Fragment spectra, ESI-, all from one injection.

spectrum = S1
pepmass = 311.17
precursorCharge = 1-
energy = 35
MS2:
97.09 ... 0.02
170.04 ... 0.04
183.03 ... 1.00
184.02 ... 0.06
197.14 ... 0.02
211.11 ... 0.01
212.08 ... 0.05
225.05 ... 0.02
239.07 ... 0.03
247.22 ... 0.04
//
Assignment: Ion formula C17H27O3S-; adduct and structure open. This scan alone may not settle the call. Observed at 49.1 min.

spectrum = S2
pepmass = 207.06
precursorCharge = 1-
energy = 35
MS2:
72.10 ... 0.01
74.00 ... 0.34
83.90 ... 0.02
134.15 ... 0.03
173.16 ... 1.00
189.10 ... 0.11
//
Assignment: Tentative composition C10H11N2OS-. Possibly formed in the source. Observed at 49.1 min.

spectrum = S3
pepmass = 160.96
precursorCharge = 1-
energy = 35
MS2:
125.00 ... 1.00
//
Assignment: Ion formula C6H3Cl2O-; adduct and structure open. Possibly formed in the source. Observed at 49.1 min.

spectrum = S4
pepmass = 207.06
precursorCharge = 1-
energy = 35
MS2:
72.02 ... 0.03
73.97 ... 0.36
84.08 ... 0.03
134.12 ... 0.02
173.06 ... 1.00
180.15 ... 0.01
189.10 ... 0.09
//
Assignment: Tentative composition C10H11N2OS-. Possibly formed in the source. Observed at 49.2 min.

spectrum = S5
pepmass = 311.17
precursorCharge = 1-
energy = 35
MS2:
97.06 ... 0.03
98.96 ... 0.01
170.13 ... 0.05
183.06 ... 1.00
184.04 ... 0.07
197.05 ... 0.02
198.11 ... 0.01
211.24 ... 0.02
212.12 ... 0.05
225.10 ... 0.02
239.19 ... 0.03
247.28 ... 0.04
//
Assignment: Ion formula C17H27O3S-; adduct and structure open. This scan alone may not settle the call. Observed at 49.2 min.

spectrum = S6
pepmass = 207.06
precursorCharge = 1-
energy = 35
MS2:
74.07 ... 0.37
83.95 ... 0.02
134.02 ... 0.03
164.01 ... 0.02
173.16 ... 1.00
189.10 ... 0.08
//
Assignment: Tentative composition C10H11N2OS-. Possibly formed in the source. Observed at 49.2 min.

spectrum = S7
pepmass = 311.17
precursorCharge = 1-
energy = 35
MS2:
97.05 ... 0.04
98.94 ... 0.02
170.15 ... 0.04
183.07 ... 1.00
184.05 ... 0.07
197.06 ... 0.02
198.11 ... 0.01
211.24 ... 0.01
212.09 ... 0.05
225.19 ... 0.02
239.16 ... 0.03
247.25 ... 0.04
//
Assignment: Ion formula C17H27O3S-; adduct and structure open. This scan alone may not settle the call. Observed at 49.2 min.

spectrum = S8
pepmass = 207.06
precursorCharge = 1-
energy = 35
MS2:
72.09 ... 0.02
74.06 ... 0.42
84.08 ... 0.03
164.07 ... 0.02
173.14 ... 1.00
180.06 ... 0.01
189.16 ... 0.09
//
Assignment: Tentative composition C10H11N2OS-. Possibly formed in the source. Observed at 49.2 min.

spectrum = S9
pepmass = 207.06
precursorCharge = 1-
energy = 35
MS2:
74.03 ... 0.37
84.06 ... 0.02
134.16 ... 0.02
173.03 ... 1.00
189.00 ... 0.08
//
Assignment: Tentative composition C10H11N2OS-. Possibly formed in the source. (p = 0.83). Observed at 49.2 min.

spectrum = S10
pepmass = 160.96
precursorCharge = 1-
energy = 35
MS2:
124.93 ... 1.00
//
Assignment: Tentative composition C6H3Cl2O-. Possibly formed in the source. Observed at 49.3 min.

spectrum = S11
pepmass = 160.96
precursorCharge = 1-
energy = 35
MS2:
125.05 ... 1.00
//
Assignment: Tentative composition C6H3Cl2O-. Possibly formed in the source. Observed at 49.3 min.

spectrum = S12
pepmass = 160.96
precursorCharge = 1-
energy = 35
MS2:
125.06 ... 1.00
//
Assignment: Tentative composition C6H3Cl2O-. Possibly formed in the source. Observed at 49.4 min.

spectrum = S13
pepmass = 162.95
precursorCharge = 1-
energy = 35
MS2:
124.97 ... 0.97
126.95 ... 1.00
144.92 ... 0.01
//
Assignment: Reads as inorganic or metal-containing ion. This scan alone may not settle the call. (p = 0.78). Observed at 49.4 min.

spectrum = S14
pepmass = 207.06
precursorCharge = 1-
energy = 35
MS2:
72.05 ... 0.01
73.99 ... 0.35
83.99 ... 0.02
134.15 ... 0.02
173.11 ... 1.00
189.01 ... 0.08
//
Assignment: Tentative composition C10H11N2OS-. Possibly formed in the source. Observed at 49.5 min.

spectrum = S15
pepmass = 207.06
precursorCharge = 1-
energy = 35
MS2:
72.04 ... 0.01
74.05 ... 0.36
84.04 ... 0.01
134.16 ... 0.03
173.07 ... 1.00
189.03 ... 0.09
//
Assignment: Tentative composition C10H11N2OS-. Possibly formed in the source. Observed at 49.5 min.

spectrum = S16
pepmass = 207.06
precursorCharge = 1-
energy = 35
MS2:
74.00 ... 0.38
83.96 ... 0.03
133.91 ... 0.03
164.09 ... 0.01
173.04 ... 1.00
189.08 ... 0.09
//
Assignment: Tentative composition C10H11N2OS-. Possibly formed in the source. Observed at 49.5 min.

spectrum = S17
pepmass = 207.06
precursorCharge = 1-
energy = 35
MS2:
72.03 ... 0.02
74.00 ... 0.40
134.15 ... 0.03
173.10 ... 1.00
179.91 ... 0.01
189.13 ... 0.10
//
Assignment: Tentative composition C10H11N2OS-. Possibly formed in the source. Observed at 49.6 min.

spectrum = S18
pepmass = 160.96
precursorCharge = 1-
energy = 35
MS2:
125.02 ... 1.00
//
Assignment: Tentative composition C6H3Cl2O-. Possibly formed in the source. Observed at 49.8 min.

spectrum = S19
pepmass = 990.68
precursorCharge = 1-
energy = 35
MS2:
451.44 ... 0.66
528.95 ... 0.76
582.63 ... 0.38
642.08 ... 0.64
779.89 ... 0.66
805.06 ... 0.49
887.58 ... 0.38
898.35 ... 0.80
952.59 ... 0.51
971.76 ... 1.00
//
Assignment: Tentative composition C56H97NO11P-. Observed at 49.8 min.

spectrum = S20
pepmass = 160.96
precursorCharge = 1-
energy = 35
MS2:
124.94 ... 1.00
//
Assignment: Ion formula C6H3Cl2O-; adduct and structure open. Possibly formed in the source. Observed at 50.0 min.

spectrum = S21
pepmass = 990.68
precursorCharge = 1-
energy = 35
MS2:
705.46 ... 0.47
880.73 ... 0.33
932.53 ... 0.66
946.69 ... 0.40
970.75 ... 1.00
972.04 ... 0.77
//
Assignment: Tentative composition C56H97NO11P-. Observed at 50.0 min.

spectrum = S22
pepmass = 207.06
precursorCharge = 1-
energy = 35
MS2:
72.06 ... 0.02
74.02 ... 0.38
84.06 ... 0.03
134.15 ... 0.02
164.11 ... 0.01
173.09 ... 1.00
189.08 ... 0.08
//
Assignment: Tentative composition C10H11N2OS-. Possibly formed in the source. Observed at 50.1 min.

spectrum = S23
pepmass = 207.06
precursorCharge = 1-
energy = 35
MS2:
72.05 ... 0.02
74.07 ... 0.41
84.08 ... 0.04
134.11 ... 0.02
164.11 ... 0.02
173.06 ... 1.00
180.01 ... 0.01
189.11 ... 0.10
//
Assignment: Tentative composition C10H11N2OS-. Possibly formed in the source. Observed at 50.1 min.

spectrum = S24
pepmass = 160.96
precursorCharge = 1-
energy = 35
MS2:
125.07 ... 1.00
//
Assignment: Tentative composition C6H3Cl2O-. Possibly formed in the source. Observed at 50.1 min.

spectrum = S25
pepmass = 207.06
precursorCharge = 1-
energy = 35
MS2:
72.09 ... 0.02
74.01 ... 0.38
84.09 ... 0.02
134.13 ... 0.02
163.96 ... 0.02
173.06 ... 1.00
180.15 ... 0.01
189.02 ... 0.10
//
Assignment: Tentative composition C10H11N2OS-. Possibly formed in the source. Observed at 50.1 min.

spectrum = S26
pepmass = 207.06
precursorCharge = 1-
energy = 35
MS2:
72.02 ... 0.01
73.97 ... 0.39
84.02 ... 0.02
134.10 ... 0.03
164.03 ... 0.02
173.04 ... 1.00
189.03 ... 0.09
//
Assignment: Tentative composition C10H11N2OS-. Possibly formed in the source. Observed at 50.2 min.

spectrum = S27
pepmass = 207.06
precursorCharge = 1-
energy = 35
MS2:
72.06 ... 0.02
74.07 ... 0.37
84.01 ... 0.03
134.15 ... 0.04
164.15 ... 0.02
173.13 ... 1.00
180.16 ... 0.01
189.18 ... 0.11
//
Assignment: Tentative composition C10H11N2OS-. Possibly formed in the source. Observed at 50.2 min.

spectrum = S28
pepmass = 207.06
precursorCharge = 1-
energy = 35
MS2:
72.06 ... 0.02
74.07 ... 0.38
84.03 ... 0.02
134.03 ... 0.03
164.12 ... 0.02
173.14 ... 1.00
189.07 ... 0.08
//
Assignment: Tentative composition C10H11N2OS-. Possibly formed in the source. Observed at 50.2 min.

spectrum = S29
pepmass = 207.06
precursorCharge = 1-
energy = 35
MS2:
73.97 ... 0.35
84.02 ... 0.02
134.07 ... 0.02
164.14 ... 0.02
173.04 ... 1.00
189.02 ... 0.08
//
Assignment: Tentative composition C10H11N2OS-. Possibly formed in the source. Observed at 50.2 min.

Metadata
Listed for the study as a whole: Jatropha curcas, blank sample
MS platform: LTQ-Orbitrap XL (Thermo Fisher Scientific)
Sample: dev stage: stage 1 (female flower-buds); organism: Jatropha curcas; isolate: KDRI2022_SE15_JC0001; tissue: fruit
Study: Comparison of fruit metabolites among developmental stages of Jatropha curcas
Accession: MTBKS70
